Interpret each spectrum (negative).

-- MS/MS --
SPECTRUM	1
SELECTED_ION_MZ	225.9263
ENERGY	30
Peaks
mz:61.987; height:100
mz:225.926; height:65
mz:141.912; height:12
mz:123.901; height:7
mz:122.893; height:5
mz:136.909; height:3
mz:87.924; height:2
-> Likely inorganic or metal-containing ion. Retention 10.3 min.

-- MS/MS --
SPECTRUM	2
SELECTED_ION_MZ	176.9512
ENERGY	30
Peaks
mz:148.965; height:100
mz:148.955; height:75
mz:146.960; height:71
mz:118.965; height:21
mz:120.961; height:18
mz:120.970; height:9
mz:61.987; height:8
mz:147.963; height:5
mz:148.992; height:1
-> Likely inorganic or metal-containing ion. The spectrum may be mixed. Retention 10.3 min.

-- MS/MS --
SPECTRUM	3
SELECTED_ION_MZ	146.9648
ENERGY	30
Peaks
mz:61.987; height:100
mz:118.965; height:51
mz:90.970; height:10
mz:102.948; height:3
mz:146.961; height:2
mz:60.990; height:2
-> Likely inorganic or metal-containing ion. This scan alone may not settle the call. The spectrum may be mixed. Retention 10.3 min.

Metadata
Species: Arabidopsis thaliana
Instrument: Thermo Q Exactive HF hybrid Orbitrap
Preparation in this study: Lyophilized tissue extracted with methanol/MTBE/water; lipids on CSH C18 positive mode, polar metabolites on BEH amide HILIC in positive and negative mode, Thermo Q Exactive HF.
Method: HILIC amide, negative mode
Material: plant tissue
Study: Arabidopsis Nit1 knockout metabolomics
Repository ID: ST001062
